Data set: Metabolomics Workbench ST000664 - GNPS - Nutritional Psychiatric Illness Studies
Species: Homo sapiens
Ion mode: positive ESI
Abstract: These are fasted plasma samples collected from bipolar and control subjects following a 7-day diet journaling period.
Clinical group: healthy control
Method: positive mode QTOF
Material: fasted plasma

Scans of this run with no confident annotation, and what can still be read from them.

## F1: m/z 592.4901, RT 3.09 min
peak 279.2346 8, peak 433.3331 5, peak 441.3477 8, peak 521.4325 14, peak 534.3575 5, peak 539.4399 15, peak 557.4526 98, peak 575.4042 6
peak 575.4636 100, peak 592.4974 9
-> Best ion formula, uncertain: C36H66NO5+. This scan alone may not settle the call.

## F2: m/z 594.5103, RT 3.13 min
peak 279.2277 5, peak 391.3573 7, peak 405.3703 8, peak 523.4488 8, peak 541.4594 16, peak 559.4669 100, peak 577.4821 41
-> C36H68NO5+; most likely C36H64O5 as [M+NH4]+. No structure assigned.

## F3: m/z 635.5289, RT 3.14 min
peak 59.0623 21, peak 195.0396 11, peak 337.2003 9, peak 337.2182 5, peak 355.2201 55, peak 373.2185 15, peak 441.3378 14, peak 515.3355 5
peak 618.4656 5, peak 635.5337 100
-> Best ion formula, uncertain: C38H71N2O5+. This ion alone may not settle the call.

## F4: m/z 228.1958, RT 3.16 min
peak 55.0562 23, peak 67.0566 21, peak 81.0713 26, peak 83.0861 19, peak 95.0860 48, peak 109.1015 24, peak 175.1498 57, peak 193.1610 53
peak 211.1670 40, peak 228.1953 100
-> Ion formula C13H26NO2+; adduct and structure open. This scan alone may not settle the call.

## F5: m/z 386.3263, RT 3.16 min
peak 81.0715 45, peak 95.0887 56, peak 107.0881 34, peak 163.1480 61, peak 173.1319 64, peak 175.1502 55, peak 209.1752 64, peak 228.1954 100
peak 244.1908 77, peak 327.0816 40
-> Best ion formula, uncertain: C22H44NO4+. This ion alone may not settle the call. Some main peaks are unassigned, so the spectrum may be mixed.

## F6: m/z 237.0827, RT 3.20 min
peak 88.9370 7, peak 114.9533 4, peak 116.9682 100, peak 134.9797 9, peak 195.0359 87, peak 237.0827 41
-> Reads as calcium adduct ion (CaC8H21O3S+).

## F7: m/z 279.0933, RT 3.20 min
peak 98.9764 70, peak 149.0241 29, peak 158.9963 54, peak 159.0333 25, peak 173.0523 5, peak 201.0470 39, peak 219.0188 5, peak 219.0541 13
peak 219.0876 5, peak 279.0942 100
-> Ion formula C18H16OP+; adduct and structure open. Some main peaks are unassigned, so the spectrum may be mixed.

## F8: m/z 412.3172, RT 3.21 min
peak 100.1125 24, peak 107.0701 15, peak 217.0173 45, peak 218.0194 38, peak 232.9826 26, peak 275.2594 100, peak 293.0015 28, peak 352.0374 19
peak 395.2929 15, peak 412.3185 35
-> Neutral losses: NH3 to 395.2929. By mass alone: 107.0701 C4H11O3+, 100.1125 C6H14N+.
